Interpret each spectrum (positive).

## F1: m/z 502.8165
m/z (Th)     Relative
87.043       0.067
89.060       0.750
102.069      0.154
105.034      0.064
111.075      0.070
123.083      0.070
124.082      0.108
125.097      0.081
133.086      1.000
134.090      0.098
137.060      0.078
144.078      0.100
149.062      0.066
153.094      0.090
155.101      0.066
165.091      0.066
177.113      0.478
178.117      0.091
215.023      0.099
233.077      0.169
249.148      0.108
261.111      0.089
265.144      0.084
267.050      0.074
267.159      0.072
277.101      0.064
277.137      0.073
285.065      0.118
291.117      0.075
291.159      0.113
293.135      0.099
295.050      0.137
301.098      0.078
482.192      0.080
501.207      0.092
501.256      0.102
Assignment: By mass alone: 89.060 C4H9O2+, 87.043 C4H7O2+. Possible markers: 89.060 (polyethylene glycol unit). Retention 235 s.

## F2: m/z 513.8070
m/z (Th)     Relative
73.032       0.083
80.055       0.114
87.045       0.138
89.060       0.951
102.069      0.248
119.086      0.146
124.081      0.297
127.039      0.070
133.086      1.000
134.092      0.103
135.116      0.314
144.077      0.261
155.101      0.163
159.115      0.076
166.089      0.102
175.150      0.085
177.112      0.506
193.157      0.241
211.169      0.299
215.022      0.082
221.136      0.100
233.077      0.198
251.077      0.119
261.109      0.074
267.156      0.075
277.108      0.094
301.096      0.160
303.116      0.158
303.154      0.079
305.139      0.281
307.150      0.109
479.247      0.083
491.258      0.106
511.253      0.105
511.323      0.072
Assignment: By mass alone: 89.060 C4H9O2+, 87.045 C4H7O2+. Possible markers: 89.060 (polyethylene glycol unit). Retention 236 s.

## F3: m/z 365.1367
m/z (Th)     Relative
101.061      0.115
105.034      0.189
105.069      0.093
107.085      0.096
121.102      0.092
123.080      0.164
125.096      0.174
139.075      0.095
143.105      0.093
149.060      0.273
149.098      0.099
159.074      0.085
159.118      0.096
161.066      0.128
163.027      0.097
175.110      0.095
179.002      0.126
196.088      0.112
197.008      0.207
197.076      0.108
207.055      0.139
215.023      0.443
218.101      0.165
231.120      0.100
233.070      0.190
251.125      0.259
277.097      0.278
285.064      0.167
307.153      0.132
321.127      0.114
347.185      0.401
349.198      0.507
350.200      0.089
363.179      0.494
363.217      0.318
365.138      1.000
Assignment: Ion formula probably C20H22NaO5+. A better scan would help confirm this. Retention 236 s.

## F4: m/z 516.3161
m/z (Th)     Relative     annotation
73.030       0.187        C3H5O2+
80.055       0.122
87.045       0.163        C4H7O2+
89.060       0.916        C4H9O2+
90.064       0.114
102.068      0.386
105.035      0.056        C7H5O+
109.102      0.129        C8H13+
111.075      0.052
124.082      0.192
127.038      0.057        C6H7O3+
133.086      1.000        C6H13O3+
134.089      0.046
135.117      0.193        C10H15+
137.096      0.058        C9H13O+
144.077      0.049
145.050      0.068        C6H9O4+
146.094      0.088
155.100      0.132
175.148      0.144        C13H19+
177.113      0.410        C8H17O4+
193.160      0.107        C13H21O+
211.169      0.249        C13H23O2+
221.137      0.093        C10H21O5+
233.077      0.146
249.147      0.069        C15H21O3+
277.099      0.055
285.065      0.079
291.078      0.045
305.136      0.667
306.140      0.118
307.157      0.096
337.103      0.055
513.275      0.166
513.782      0.093
514.275      0.115
Assignment: Ion formula probably C26H46NO9+. A better scan would help confirm this. (p = 0.72). Retention 236 s.

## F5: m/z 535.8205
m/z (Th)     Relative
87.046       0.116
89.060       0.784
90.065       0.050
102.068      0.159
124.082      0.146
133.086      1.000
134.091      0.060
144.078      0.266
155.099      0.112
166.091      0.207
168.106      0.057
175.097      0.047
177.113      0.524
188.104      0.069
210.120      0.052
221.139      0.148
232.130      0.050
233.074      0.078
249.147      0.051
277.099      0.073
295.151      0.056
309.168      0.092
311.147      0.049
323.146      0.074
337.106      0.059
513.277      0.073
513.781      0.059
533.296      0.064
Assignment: By mass alone: 89.060 C4H9O2+, 87.046 C4H7O2+. Possible markers: 89.060 (polyethylene glycol unit). Retention 237 s.

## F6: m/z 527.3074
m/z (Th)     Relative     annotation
73.030       0.079
87.044       0.134        C4H7O2+
89.060       0.980        C4H9O2+
90.066       0.069
102.068      0.173
105.035      0.113        C7H5O+
124.083      0.150
133.086      1.000        C6H13O3+
134.090      0.113
144.077      0.208
146.095      0.111
153.092      0.056        C9H13O2+
155.101      0.122
166.091      0.070
177.113      0.530        C8H17O4+
180.064      0.073
211.133      0.082        C12H19O3+
221.138      0.066        C10H21O5+
233.081      0.059        C13H13O4+
259.086      0.069
267.058      0.060
277.099      0.134
283.152      0.078        C15H23O5+
283.175      0.086        C12H27O7+
301.100      0.088
303.117      0.078
305.138      0.088
317.095      0.055
317.127      0.063
319.153      0.060
321.165      0.060
323.149      0.092
479.246      0.063        C22H39O11+
524.191      0.167
525.236      0.083
525.295      0.137
Assignment: Ion formula probably C24H47O12+. (p = 0.54). Retention 237 s.

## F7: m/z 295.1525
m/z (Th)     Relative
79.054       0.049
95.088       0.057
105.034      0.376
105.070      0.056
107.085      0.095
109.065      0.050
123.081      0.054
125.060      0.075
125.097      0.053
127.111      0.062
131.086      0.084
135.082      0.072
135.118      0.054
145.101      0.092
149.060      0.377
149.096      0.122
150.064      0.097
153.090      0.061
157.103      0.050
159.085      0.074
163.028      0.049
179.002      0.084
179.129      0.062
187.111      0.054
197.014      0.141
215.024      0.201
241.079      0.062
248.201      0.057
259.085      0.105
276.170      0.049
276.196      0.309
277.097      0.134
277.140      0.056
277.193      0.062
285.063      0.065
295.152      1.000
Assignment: Losses from the precursor: H2O to 277.140, C6H10O4 to 149.096. By mass alone: 135.118 C10H15+. Retention 239 s.

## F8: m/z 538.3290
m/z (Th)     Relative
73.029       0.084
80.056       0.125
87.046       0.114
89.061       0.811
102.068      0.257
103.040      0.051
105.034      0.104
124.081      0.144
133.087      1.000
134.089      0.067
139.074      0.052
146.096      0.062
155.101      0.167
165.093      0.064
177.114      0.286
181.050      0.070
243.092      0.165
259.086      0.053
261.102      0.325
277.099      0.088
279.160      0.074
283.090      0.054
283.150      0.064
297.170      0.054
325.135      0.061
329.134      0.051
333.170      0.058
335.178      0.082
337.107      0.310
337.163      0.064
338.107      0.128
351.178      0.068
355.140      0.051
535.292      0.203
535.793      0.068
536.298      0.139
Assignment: By mass alone: 89.061 C4H9O2+, 87.046 C4H7O2+, 73.029 C3H5O2+. Possible markers: 89.061 (polyethylene glycol unit). Retention 240 s.

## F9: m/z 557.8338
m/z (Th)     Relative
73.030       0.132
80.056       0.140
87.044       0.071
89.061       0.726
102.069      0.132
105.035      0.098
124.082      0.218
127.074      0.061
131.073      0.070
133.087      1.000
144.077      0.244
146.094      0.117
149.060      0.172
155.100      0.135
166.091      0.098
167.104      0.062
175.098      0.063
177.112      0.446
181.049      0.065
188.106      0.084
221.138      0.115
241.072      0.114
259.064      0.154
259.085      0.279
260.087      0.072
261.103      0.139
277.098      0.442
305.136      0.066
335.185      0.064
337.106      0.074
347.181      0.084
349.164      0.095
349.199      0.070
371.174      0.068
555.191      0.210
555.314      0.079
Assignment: By mass alone: 89.061 C4H9O2+, 87.044 C4H7O2+, 73.030 C3H5O2+. Possible markers: 89.061 (polyethylene glycol unit). Retention 240 s.

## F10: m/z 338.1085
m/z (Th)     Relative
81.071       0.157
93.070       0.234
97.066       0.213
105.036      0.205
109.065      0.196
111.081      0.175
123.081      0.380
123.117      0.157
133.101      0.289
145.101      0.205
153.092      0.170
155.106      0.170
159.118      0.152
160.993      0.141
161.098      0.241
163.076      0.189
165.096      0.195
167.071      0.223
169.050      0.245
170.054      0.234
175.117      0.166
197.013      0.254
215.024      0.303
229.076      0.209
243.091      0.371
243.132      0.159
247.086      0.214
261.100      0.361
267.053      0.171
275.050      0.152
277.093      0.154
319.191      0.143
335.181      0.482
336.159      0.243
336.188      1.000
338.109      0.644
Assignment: Ion formula probably C18H18NaO5+. The selected precursor is its M+1 isotope peak. Retention 241 s.

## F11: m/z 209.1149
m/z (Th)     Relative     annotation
77.040       0.065        C6H5+
79.056       0.016
81.071       0.019
83.049       0.027
91.055       0.032
93.069       0.032
95.050       0.148        C6H7O+
95.087       0.026
99.044       0.052        C5H7O2+
105.034      1.000        C7H5O+
105.070      0.038
106.039      0.018
107.086      0.025
109.064      0.033
111.083      0.026
117.069      0.018
119.085      0.019
121.102      0.018
123.043      0.017
133.102      0.031
135.076      0.013
147.115      0.016
149.060      0.524        C9H9O2+
149.097      0.019
150.065      0.034
151.110      0.014
153.090      0.015
159.039      0.012
164.105      0.016
Assignment: C12H17O3+; most likely C12H16O3 as [M+H]+. No structure assigned. A better scan would help confirm this. (p = 0.85). Retention 242 s.
Chance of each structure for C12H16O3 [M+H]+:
  2-propoxyethyl benzoate, CCCOCCOC(=O)c1ccccc1: 27%
  2-propan-2-yloxyethyl benzoate, CC(C)OCCOC(=O)c1ccccc1: 7%
  not listed: 66%

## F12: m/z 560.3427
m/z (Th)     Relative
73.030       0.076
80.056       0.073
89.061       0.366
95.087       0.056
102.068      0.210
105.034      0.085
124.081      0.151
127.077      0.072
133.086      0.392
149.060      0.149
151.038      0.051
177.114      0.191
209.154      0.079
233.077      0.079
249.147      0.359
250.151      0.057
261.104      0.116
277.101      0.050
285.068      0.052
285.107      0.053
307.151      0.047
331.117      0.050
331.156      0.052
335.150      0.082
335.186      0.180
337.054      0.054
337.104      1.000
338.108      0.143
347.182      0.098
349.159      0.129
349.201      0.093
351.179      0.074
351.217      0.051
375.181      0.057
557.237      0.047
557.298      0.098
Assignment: By mass alone: 95.087 C7H11+, 89.061 C4H9O2+, 73.030 C3H5O2+. Possible markers: 89.061 (polyethylene glycol unit). Retention 242 s.

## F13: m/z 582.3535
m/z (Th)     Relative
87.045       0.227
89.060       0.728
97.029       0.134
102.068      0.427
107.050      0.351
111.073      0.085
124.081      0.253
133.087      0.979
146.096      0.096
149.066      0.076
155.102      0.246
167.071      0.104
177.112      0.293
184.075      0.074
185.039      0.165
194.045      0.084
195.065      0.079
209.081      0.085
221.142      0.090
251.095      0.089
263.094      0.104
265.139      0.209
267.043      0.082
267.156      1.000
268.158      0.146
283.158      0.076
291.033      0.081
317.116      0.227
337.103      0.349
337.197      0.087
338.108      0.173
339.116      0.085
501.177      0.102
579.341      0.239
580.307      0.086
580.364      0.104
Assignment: By mass alone: 89.060 C4H9O2+, 87.045 C4H7O2+. Possible markers: 89.060 (polyethylene glycol unit). Retention 244 s.

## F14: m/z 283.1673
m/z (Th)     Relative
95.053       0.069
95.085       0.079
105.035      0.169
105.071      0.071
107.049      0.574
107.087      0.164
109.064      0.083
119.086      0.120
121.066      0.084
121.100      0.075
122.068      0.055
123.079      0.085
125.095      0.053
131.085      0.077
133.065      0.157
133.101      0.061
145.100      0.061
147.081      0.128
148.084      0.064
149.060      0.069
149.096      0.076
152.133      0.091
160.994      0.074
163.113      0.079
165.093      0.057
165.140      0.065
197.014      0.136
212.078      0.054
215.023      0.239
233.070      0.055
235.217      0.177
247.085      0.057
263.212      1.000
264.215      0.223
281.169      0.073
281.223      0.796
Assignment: Ion formula probably C19H23O2+. A better scan would help confirm this. Much of the strong signal is not assigned to this ion. Retention 247 s.

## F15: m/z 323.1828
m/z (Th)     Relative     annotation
91.054       0.042        C7H7+
95.049       0.070        C6H7O+
105.035      0.044        C7H5O+
107.087      0.048        C8H11+
109.065      0.057        C7H9O+
109.103      0.047        C8H13+
111.081      0.074        C7H11O+
113.062      0.052
119.084      0.064        C9H11+
121.065      0.042        C8H9O+
123.080      0.066        C8H11O+
131.085      0.048        C10H11+
135.080      0.074        C9H11O+
139.115      0.045
141.092      0.061        C8H13O2+
145.063      0.058        C10H9O+
147.081      0.114        C10H11O+
147.116      0.051        C11H15+
149.061      0.067        C9H9O2+
149.095      0.088        C10H13O+
159.119      0.040
161.097      0.051        C11H13O+
163.111      0.065        C11H15O+
165.092      0.084        C10H13O2+
175.111      0.040        C12H15O+
179.110      0.072
185.130      0.042
197.012      0.066
205.124      0.040        C13H17O2+
249.147      0.113        C15H21O3+
281.046      0.059
283.085      0.081
301.096      0.074
307.198      0.045
321.166      0.198
323.185      1.000        precursor
Assignment: Ion formula probably C18H27O5+. A better scan would help confirm this. (p = 0.77). Retention 249 s.

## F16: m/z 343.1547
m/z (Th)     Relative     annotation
95.087       0.052        C7H11+
97.066       0.084        C6H9O+
99.043       0.072        C5H7O2+
99.082       0.045        C6H11O+
105.034      1.000        C7H5O+
105.070      0.050        C8H9+
106.036      0.097
107.085      0.112        C8H11+
109.102      0.081        C8H13+
111.082      0.068        C7H11O+
121.102      0.070        C9H13+
123.081      0.121        C8H11O+
125.060      0.042        C7H9O2+
125.097      0.059        C8H13O+
127.113      0.100        C8H15O+
131.086      0.059        C10H11+
133.101      0.066        C10H13+
135.081      0.121        C9H11O+
137.096      0.053        C9H13O+
141.090      0.066        C8H13O2+
145.100      0.065        C11H13+
147.117      0.071        C11H15+
149.098      0.102        C10H13O+
151.111      0.079        C10H15O+
155.106      0.080        C9H15O2+
159.118      0.043        C12H15+
163.076      0.958        C10H11O2+
163.111      0.054        C11H15O+
164.079      0.098
175.112      0.041        C12H15O+
183.102      0.084        C10H15O3+
189.128      0.047        C13H17O+
193.159      0.044
211.171      0.049
275.201      0.073
293.214      0.056
Assignment: [M+H]+ of C20H22O5; a weak lead is Di(propylene glycol) dibenzoate, CC(COCC(C)OC(=O)c1ccccc1)OC(=O)c1ccccc1 or something close to it. (p = 0.56). Retention 257 s.
Chance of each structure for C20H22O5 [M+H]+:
  Di(propylene glycol) dibenzoate, CC(COCC(C)OC(=O)c1ccccc1)OC(=O)c1ccccc1: 46%
  3-(3-benzoyloxypropoxy)propyl benzoate, O=C(OCCCOCCCOC(=O)c1ccccc1)c1ccccc1: 17%
  2-(2-benzoyloxypropoxy)propyl benzoate, CC(COC(=O)c1ccccc1)OCC(C)OC(=O)c1ccccc1: 17%
  2-(1-benzoyloxypropan-2-yloxy)propyl benzoate, CC(COC(=O)c1ccccc1)OC(C)COC(=O)c1ccccc1: 7%
  not listed: 13%

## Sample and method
Organism or sample type: Homo sapiens
Acquired on: maXis
Preparation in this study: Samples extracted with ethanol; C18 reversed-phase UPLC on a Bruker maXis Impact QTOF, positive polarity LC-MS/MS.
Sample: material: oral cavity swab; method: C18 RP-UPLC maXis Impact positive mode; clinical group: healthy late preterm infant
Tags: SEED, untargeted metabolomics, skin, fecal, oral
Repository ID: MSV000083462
